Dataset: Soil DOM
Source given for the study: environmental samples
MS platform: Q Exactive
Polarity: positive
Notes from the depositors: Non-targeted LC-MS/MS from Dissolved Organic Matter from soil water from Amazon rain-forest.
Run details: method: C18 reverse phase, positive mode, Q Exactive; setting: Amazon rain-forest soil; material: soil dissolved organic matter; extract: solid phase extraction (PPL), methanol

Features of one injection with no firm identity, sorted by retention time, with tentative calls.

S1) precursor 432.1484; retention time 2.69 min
177.0538 | 13 <C10H9O3+>
203.0689 | 13 <C12H11O3+>
217.0488 | 14 <C12H9O4+>
217.0857 | 26 <C13H13O3+>
233.0793 | 13 <C13H13O4+>
273.0739 | 24 <C15H13O5+>
277.1062 | 14 <C15H17O5+>
291.0851 | 34 <C15H15O6+>
305.0992 | 22
333.0949 | 43 <C17H17O7+>
337.0905 | 26 <C16H17O8+>
351.0700 | 22 <C16H15O9+>
351.1059 | 57 <C17H19O8+>
361.0893 | 23 <C18H17O8+>
361.1280 | 23
369.0766 | 14
369.1163 | 43 <C17H21O9+>
379.0976 | 52
379.1380 | 26
397.0716 | 25
397.1115 | 100 <C18H21O10+>
415.1197 | 30
Annotation?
Ion C18H26NO11+, likely [M+NH4]+ of C18H22O11; structure open. This scan alone may not settle the call. (p = 0.83)

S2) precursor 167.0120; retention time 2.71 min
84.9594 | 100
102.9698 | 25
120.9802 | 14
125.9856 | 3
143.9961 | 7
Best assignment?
Reads as inorganic or metal-containing ion. (p = 0.80)

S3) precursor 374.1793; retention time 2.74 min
191.0694 | 16 <C11H11O3+>
201.0900 | 15 <C13H13O2+>
205.0854 | 19 <C12H13O3+>
219.1005 | 16
233.0796 | 25
247.0944 | 20 <C14H15O4+>
249.1103 | 15 <C14H17O4+>
251.0896 | 20
261.0745 | 18 <C14H13O5+>
265.1053 | 27 <C14H17O5+>
275.0902 | 22 <C15H15O5+>
277.1056 | 14 <C15H17O5+>
279.0847 | 21 <C14H15O6+>
293.1002 | 54 <C15H17O6+>
303.0856 | 20
311.1103 | 48 <C15H19O7+>
321.0951 | 64
339.0691 | 20
339.1057 | 100
339.1426 | 21 <C17H23O7+>
357.0778 | 15
357.1164 | 42
Annotation?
Ion C17H28NO8+, likely [M+NH4]+ of C17H24O8; structure open. (p = 0.94)

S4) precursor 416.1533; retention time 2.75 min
205.0855 | 19 <C12H13O3+>
229.0848 | 21
231.1008 | 20 <C14H15O3+>
243.1006 | 20 <C15H15O3+>
271.0952 | 25 <C16H15O4+>
275.0901 | 24 <C15H15O5+>
289.1055 | 33 <C16H17O5+>
293.1017 | 19 <C15H17O6+>
317.1003 | 28 <C17H17O6+>
321.0947 | 21 <C16H17O7+>
335.0736 | 31 <C16H15O8+>
335.1107 | 60 <C17H19O7+>
345.0949 | 25 <C18H17O7+>
345.1327 | 19
353.1219 | 44 <C17H21O8+>
363.0675 | 28
363.1057 | 59 <C18H19O8+>
363.1435 | 19
381.0784 | 34
381.1183 | 100
399.0867 | 19
399.1316 | 45
Annotation?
Ion C18H26NO10+, likely [M+NH4]+ of C18H22O10; structure open. (p = 0.94)

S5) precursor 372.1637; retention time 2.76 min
189.0905 | 22 <C12H13O2+>
201.0901 | 20 <C13H13O2+>
205.0850 | 22 <C12H13O3+>
231.1001 | 25 <C14H15O3+>
245.0798 | 23 <C14H13O4+>
247.0950 | 28 <C14H15O4+>
249.0753 | 23
259.0962 | 20 <C15H15O4+>
263.0905 | 33 <C14H15O5+>
273.1104 | 32 <C16H17O4+>
277.0692 | 21 <C14H13O6+>
291.0847 | 47 <C15H15O6+>
291.1209 | 47 <C16H19O5+>
301.1057 | 28 <C17H17O5+>
309.0950 | 51 <C15H17O7+>
309.1310 | 21 <C16H21O6+>
319.0794 | 45
319.1156 | 56 <C17H19O6+>
337.0896 | 100
337.1268 | 72 <C17H21O7+>
355.1007 | 69
355.1382 | 29 <C17H23O8+>
What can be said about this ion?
Ion C17H26NO8+, likely [M+NH4]+ of C17H22O8; structure open. (p = 0.95)

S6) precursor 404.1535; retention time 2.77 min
217.0854 | 22 <C13H13O3+>
249.0745 | 24
259.0955 | 25 <C15H15O4+>
261.1110 | 21 <C15H17O4+>
263.0906 | 26 <C14H15O5+>
277.1056 | 31 <C15H17O5+>
291.0844 | 21 <C15H15O6+>
295.1152 | 31 <C15H19O6+>
305.1002 | 58 <C16H17O6+>
323.0737 | 26 <C15H15O8+>
323.1107 | 68 <C16H19O7+>
333.0950 | 29 <C17H17O7+>
333.1326 | 23
341.0845 | 38 <C15H17O9+>
341.1217 | 33 <C16H21O8+>
351.0683 | 26
351.1055 | 85 <C17H19O8+>
351.1436 | 25
369.0755 | 45
369.1185 | 100
387.0864 | 22
387.1262 | 27 <C17H23O10+>
Annotation?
Ion C17H26NO10+, likely [M+NH4]+ of C17H22O10; structure open. (p = 0.95)

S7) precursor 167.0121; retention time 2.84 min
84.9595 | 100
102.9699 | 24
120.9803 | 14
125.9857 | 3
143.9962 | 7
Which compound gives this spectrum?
Reads as inorganic or metal-containing ion. (p = 0.80)

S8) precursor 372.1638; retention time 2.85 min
189.0901 | 19 <C12H13O2+>
203.0695 | 17 <C12H11O3+>
217.0852 | 18
231.0639 | 22
231.1004 | 25 <C14H15O3+>
245.0801 | 20 <C14H13O4+>
245.1164 | 22 <C15H17O3+>
249.0742 | 17
259.0956 | 20 <C15H15O4+>
263.0905 | 26 <C14H15O5+>
273.1104 | 31 <C16H17O4+>
291.0848 | 56 <C15H15O6+>
291.1207 | 26 <C16H19O5+>
301.1047 | 19 <C17H17O5+>
309.0946 | 39 <C15H17O7+>
309.1307 | 20 <C16H21O6+>
319.0799 | 40
319.1164 | 47 <C17H19O6+>
337.0900 | 100
337.1273 | 75 <C17H21O7+>
355.0994 | 53
355.1348 | 35
Which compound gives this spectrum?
Ion C17H26NO8+, likely [M+NH4]+ of C17H22O8; structure open. (p = 0.94)

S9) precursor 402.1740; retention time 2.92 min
130.1585 | 18
231.1008 | 22
233.0795 | 26
247.0955 | 20
261.0739 | 24
275.0895 | 28 <C15H15O5+>
277.1065 | 21 <C15H17O5+>
279.0849 | 23
285.1096 | 22 <C17H17O4+>
293.0994 | 23
303.0840 | 25 <C16H15O6+>
303.1204 | 27 <C17H19O5+>
321.0955 | 59 <C16H17O7+>
321.1315 | 26 <C17H21O6+>
331.1146 | 23
339.1062 | 56 <C16H19O8+>
339.1438 | 19 <C17H23O7+>
349.0902 | 63
349.1274 | 53 <C18H21O7+>
367.1004 | 100
367.1382 | 42 <C18H23O8+>
385.1105 | 40
Which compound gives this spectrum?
Ion C18H28NO9+, likely [M+NH4]+ of C18H24O9; structure open. (p = 0.95)

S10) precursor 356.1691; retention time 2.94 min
95.0488 | 21 <C6H7O+>
130.1583 | 36
140.0697 | 14
201.0901 | 17
203.1057 | 18 <C13H15O2+>
213.0901 | 15 <C14H13O2+>
215.1066 | 14 <C14H15O2+>
229.0854 | 19 <C14H13O3+>
231.1005 | 23 <C14H15O3+>
233.0791 | 14
247.0950 | 30 <C14H15O4+>
257.0788 | 17 <C15H13O4+>
275.0900 | 52 <C15H15O5+>
275.1262 | 22 <C16H19O4+>
293.1006 | 54 <C15H17O6+>
303.0844 | 57
303.1205 | 36 <C17H19O5+>
311.1131 | 18
321.0953 | 100
321.1319 | 40 <C17H21O6+>
339.1060 | 85
339.1426 | 25 <C17H23O7+>
What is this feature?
Composition C17H26NO7+; not identified further. (p = 0.99)

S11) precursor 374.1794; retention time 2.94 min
189.0900 | 15 <C12H13O2+>
203.1058 | 32 <C13H15O2+>
205.0855 | 21 <C12H13O3+>
231.1009 | 20 <C14H15O3+>
233.0800 | 27
247.0955 | 22 <C14H15O4+>
249.1106 | 16 <C14H17O4+>
251.0901 | 18
263.1257 | 18 <C15H19O4+>
265.1056 | 23 <C14H17O5+>
275.0895 | 34 <C15H15O5+>
275.1254 | 17 <C16H19O4+>
279.0846 | 28 <C14H15O6+>
293.1004 | 60 <C15H17O6+>
297.0958 | 17 <C14H17O7+>
311.0733 | 18
311.1111 | 51 <C15H19O7+>
321.0950 | 57
321.1313 | 30 <C17H21O6+>
339.1057 | 100
339.1426 | 28 <C17H23O7+>
357.1161 | 47
What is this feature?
Ion C17H28NO8+, likely [M+NH4]+ of C17H24O8; structure open. (p = 0.94)

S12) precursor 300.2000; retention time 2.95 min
89.0594 | 100 <C4H9O2+>
109.0645 | 3
130.0858 | 3
133.0854 | 57 <C6H13O3+>
159.0797 | 4
173.0965 | 3
177.0894 | 4
177.1116 | 21
191.1073 | 3
201.0902 | 10
205.0859 | 3
209.0807 | 3
219.0998 | 14
236.0965 | 3
237.0749 | 10
247.0953 | 11
265.0699 | 8
265.1052 | 25
283.0796 | 11
283.1162 | 24
283.1472 | 3
283.1735 | 41 <C12H27O7+>
Which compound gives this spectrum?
Ion formula probably C12H30NO7+. This ion alone may not settle the call. (p = 0.60)

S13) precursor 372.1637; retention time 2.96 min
130.1584 | 33
201.0899 | 23 <C13H13O2+>
205.0853 | 24 <C12H13O3+>
217.0852 | 24
227.1056 | 22 <C15H15O2+>
231.1007 | 28 <C14H15O3+>
245.0798 | 28 <C14H13O4+>
249.0750 | 24
263.0900 | 38 <C14H15O5+>
273.1107 | 39 <C16H17O4+>
291.0845 | 52 <C15H15O6+>
291.1212 | 42 <C16H19O5+>
301.1061 | 23 <C17H17O5+>
309.0953 | 60 <C15H17O7+>
309.1325 | 28 <C16H21O6+>
319.0793 | 39
319.1157 | 60 <C17H19O6+>
337.0899 | 100
337.1270 | 83 <C17H21O7+>
355.0997 | 80
355.1356 | 48
372.1656 | 23 <C17H26NO8+ precursor>
Best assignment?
Composition C17H26NO8+; not identified further. (p = 0.99)

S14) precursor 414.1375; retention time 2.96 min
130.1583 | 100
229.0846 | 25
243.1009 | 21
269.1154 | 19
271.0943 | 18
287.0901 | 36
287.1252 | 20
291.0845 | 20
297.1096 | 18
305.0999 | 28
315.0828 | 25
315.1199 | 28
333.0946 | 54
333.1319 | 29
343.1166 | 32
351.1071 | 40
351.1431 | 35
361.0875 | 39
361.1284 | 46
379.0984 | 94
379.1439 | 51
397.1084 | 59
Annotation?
Ion C18H24NO10+, likely [M+NH4]+ of C18H20O10; structure open.

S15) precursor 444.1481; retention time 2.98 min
130.1585 | 100
229.0853 | 14 <C14H13O3+>
299.0899 | 12 <C17H15O5+>
303.0856 | 7 <C16H15O6+>
317.1004 | 12 <C17H17O6+>
317.1369 | 10 <C18H21O5+>
335.1105 | 15 <C17H19O7+>
345.0964 | 15 <C18H17O7+>
345.1323 | 17
349.0915 | 11 <C17H17O8+>
363.1054 | 34 <C18H19O8+>
363.1445 | 12
373.0872 | 7
373.1270 | 16
381.1179 | 27 <C18H21O9+>
391.0962 | 31
391.1388 | 16
409.0678 | 9
409.1099 | 36 <C19H21O10+>
409.1511 | 13
427.1222 | 16 <C19H23O11+>
444.1467 | 15 <C19H26NO11+ precursor>
What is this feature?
Composition C19H26NO11+; not identified further. This scan alone may not settle the call. (p = 0.93)

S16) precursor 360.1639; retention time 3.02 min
87.0437 | 40 <C4H7O2+>
177.0904 | 23 <C11H13O2+>
191.1060 | 36 <C12H15O2+>
205.0849 | 32
219.0645 | 25
219.0999 | 27 <C13H15O3+>
237.0751 | 25
251.0900 | 30 <C13H15O5+>
261.0747 | 22 <C14H13O5+>
261.1111 | 32 <C15H17O4+>
265.1056 | 25 <C14H17O5+>
279.0850 | 57 <C14H15O6+>
279.1209 | 45 <C15H19O5+>
289.1059 | 28 <C16H17O5+>
297.0949 | 63 <C14H17O7+>
297.1303 | 24
307.0791 | 40
307.1156 | 69 <C16H19O6+>
325.0896 | 100
325.1267 | 94 <C16H21O7+>
343.1003 | 46
343.1376 | 33 <C16H23O8+>
What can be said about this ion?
Ion C16H26NO8+, likely [M+NH4]+ of C16H22O8; structure open. (p = 0.98)

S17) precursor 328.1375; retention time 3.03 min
87.0439 | 9 <C4H7O2+>
103.0386 | 63 <C4H7O3+>
103.0748 | 10 <C5H11O2+>
175.0751 | 7 <C11H11O2+>
191.0696 | 6 <C11H11O3+>
191.0903 | 6 <C8H15O5+>
201.0531 | 10 <C12H9O3+>
201.0900 | 11 <C13H13O2+>
203.1060 | 9 <C13H15O2+>
205.0854 | 9 <C12H13O3+>
219.0645 | 10 <C12H11O4+>
219.1000 | 8 <C13H15O3+>
229.0854 | 16 <C14H13O3+>
235.1169 | 6 <C10H19O6+>
247.0955 | 33 <C14H15O4+>
255.0855 | 8 <C12H15O6+>
257.0791 | 15 <C15H13O4+>
265.1023 | 11
265.1295 | 12 <C14H19NO4+•>
275.0901 | 18 <C15H15O5+>
293.1005 | 47 <C15H17O6+>
311.1102 | 100 <C15H19O7+>
Identity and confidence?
Ion C15H22NO7+, likely [M+NH4]+ of C15H18O7; structure open. This scan alone may not settle the call. (p = 0.90)

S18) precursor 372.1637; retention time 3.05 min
201.0903 | 18 <C13H13O2+>
203.0692 | 19 <C12H11O3+>
203.1057 | 22 <C13H15O2+>
231.1006 | 23 <C14H15O3+>
233.0800 | 17
245.0802 | 19 <C14H13O4+>
245.1162 | 19 <C15H17O3+>
247.0951 | 19 <C14H15O4+>
249.1113 | 19 <C14H17O4+>
263.0902 | 23 <C14H15O5+>
273.1109 | 33 <C16H17O4+>
291.0846 | 45 <C15H15O6+>
291.1212 | 46 <C16H19O5+>
301.1044 | 21 <C17H17O5+>
309.0956 | 43 <C15H17O7+>
309.1318 | 20 <C16H21O6+>
319.0790 | 28
319.1159 | 71 <C17H19O6+>
337.0900 | 100
337.1271 | 83 <C17H21O7+>
355.1008 | 59
355.1380 | 31 <C17H23O8+>
Best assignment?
Ion C17H26NO8+, likely [M+NH4]+ of C17H22O8; structure open. (p = 0.93)

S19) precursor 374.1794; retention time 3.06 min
101.0590 | 16 <C5H9O2+>
189.0899 | 16 <C12H13O2+>
205.0851 | 20 <C12H13O3+>
219.1011 | 16
231.1014 | 16 <C14H15O3+>
233.0798 | 25
247.0958 | 17 <C14H15O4+>
251.0898 | 17
261.0746 | 15 <C14H13O5+>
265.1056 | 23 <C14H17O5+>
275.0897 | 19 <C15H15O5+>
279.0854 | 22 <C14H15O6+>
293.1003 | 50 <C15H17O6+>
303.0846 | 16
303.1202 | 16 <C17H19O5+>
311.1111 | 49 <C15H19O7+>
321.0951 | 52
321.1321 | 26 <C17H21O6+>
339.0692 | 20
339.1060 | 100
339.1434 | 23 <C17H23O7+>
357.1166 | 41
Annotation?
Ion C17H28NO8+, likely [M+NH4]+ of C17H24O8; structure open. (p = 0.95)

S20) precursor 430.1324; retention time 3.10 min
130.1583 | 27
191.0695 | 26 <C11H11O3+>
201.0890 | 25
261.1104 | 26 <C15H17O4+>
271.0950 | 28 <C16H15O4+>
289.1057 | 39 <C16H17O5+>
303.1214 | 27 <C17H19O5+>
305.0998 | 25 <C16H17O6+>
321.0955 | 25 <C16H17O7+>
331.1149 | 51
335.1102 | 27 <C17H19O7+>
349.0896 | 39 <C17H17O8+>
349.1269 | 62
359.1107 | 30
367.1012 | 50 <C17H19O9+>
367.1389 | 26
377.0796 | 43
377.1239 | 77
395.0860 | 74
395.1370 | 100
413.0977 | 40
413.1452 | 29
What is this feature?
Ion C18H24NO11+, likely [M+NH4]+ of C18H20O11; structure open. (p = 0.89)

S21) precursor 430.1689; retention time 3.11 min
173.0953 | 24 <C12H13O+>
205.0852 | 25 <C12H13O3+>
229.0844 | 25 <C14H13O3+>
285.1107 | 27 <C17H17O4+>
303.0836 | 28
303.1207 | 27 <C17H19O5+>
313.1055 | 32 <C18H17O5+>
321.0952 | 37 <C16H17O7+>
331.0789 | 24 <C17H15O7+>
331.1155 | 45 <C18H19O6+>
335.1103 | 31 <C17H19O7+>
349.0897 | 45 <C17H17O8+>
349.1275 | 56 <C18H21O7+>
359.1110 | 49 <C19H19O7+>
367.0994 | 54 <C17H19O9+>
367.1377 | 37 <C18H23O8+>
377.0836 | 37
377.1226 | 80 <C19H21O8+>
395.0868 | 88
395.1379 | 100
413.1036 | 30
413.1433 | 29 <C19H25O10+>
Annotation?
Ion C19H28NO10+, likely [M+NH4]+ of C19H24O10; structure open. (p = 0.95)

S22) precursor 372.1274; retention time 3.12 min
189.0901 | 21 <C12H13O2+>
203.0688 | 25 <C12H11O3+>
217.0487 | 20
217.0848 | 20 <C13H13O3+>
231.0647 | 19 <C13H11O4+>
231.1002 | 27 <C14H15O3+>
245.1160 | 20 <C15H17O3+>
249.0746 | 22 <C13H13O5+>
263.0892 | 23 <C14H15O5+>
273.1104 | 33
277.1057 | 22 <C15H17O5+>
291.0850 | 39 <C15H15O6+>
291.1210 | 45
301.1052 | 25
309.0952 | 55 <C15H17O7+>
309.1316 | 25
319.0792 | 40 <C16H15O7+>
319.1161 | 55
337.0896 | 93 <C16H17O8+>
337.1266 | 100
355.1004 | 69 <C16H19O9+>
355.1385 | 33
Best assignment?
Composition C16H22NO9+; not identified further. (p = 1.00)
